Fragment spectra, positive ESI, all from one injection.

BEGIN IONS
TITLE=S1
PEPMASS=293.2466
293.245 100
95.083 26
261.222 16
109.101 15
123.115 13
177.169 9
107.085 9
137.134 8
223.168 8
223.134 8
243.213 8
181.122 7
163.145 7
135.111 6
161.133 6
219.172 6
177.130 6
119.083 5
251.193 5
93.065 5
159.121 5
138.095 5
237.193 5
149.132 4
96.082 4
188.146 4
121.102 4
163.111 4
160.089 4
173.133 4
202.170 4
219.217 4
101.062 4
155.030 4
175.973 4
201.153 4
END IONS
Composition C19H33O2+; not identified further. It comes off at 409 s.

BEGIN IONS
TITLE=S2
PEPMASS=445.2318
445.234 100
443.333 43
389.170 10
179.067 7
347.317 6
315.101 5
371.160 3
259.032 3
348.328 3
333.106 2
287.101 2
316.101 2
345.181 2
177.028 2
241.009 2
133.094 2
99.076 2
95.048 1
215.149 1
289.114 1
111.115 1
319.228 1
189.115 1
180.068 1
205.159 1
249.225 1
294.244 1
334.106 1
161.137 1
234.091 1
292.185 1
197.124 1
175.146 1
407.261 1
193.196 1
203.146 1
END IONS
Best ion formula, uncertain: C20H39NaO7P+. It comes off at 409 s.

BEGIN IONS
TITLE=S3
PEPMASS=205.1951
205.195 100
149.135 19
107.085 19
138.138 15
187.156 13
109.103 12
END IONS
Composition C15H25+; not identified further. It comes off at 415 s.

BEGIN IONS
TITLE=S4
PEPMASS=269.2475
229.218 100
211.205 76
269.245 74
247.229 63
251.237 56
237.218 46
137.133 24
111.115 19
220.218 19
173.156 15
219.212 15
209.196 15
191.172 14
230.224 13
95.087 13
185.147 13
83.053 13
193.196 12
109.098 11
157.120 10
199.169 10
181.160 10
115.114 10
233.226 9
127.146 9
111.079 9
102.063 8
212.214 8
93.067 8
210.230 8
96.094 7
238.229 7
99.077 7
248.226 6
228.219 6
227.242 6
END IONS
Ion C17H33O2+, likely [M+H]+ of C17H32O2; structure open. It comes off at 418 s.

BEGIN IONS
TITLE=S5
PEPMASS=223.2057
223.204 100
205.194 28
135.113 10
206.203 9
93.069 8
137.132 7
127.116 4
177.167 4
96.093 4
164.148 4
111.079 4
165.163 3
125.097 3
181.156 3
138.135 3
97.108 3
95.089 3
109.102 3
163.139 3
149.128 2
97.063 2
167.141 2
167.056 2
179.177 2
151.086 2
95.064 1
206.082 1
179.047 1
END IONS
[M+H]+ of C15H26O; best candidate, uncertain: Cedrol, CC1CCC2C(C)(C)C3CC12CCC3(C)O. It comes off at 413 s.
Chance of each structure for C15H26O [M+H]+: Cedrol, CC1CCC2C(C)(C)C3CC12CCC3(C)O (0.57); Patchoulol, CC1CCC2(O)C(C)(C)C3CCC2(C)C1C3 (0.09); 4,6,6,11-tetramethyltricyclo[5.4.0.04,8]undecan-1-ol, CC1CCC2C3C(C)(C)CC2(C)CCC13O (0.06); not listed (0.28)
Annotated peaks: 93.069: C7H9+; 109.102: C8H13+; 111.079: C7H11O+; 125.097: C8H13O+; 137.132: C10H17+; 165.163: C12H21+; 205.194: C15H25+; 223.204: precursor

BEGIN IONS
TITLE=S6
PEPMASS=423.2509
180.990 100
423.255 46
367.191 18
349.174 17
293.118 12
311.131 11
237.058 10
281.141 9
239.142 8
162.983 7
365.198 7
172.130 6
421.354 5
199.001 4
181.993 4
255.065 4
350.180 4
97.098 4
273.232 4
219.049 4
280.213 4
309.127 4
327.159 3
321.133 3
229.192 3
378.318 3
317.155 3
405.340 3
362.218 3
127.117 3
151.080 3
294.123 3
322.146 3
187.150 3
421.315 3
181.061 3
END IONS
Ion C20H40O7P+, likely [M+H]+ of C20H39O7P; structure open. A better scan would help confirm this. It comes off at 410 s.
Chance of each structure for C20H39O7P [M+H]+: dibutyl 2-dibutoxyphosphorylbutanedioate, CCCCOC(=O)CC(C(=O)OCCCC)P(=O)(OCCCC)OCCCC (0.27); (1,4-dioctoxy-1,4-dioxobutan-2-yl)phosphonic acid, CCCCCCCCOC(=O)CC(C(=O)OCCCCCCCC)P(=O)(O)O (0.05); not listed (0.68)
Annotated peaks: 180.990: C4H6O6P+; 239.142: C10H24O4P+; 349.174: C16H30O6P+

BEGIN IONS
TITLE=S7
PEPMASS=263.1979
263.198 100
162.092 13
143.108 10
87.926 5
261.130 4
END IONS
Composition C15H28NaO2+; not identified further. Another ion of the same compound would help confirm this. It comes off at 411 s.

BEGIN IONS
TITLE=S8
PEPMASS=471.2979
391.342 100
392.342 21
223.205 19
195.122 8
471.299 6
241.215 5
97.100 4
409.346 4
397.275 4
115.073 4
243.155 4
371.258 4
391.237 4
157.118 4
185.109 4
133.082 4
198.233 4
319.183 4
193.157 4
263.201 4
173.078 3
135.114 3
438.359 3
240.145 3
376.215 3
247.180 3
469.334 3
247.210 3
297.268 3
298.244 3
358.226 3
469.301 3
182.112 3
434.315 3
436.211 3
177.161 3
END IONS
[M+H]+ of C22H46O8S; a weak lead is CCCCCCCCCCCCCCOCCOCCOCCOCCOS(=O)(=O)O or something close to it. A better scan would help confirm this. It comes off at 415 s.
Chance of each structure for C22H46O8S [M+H]+: CCCCCCCCCCCCCCOCCOCCOCCOCCOS(=O)(=O)O (0.65); not listed (0.35)
Annotated peaks: 97.100: C7H13+; 195.122: C8H19O5+; 223.205: C15H27O+; 241.215: C15H29O2+; 391.342: C22H47O5+; 471.299: precursor

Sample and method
Sample origin: Homo sapiens
Instrument: maXis
Preparation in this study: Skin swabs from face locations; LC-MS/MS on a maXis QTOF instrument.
Sample metadata: treatment: Colgate facial cleanser; material: facial skin swab; time: day 14, 24 hours after use
Dataset: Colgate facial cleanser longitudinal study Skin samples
Keywords: Facial cleanser, skin, temporal
Accession: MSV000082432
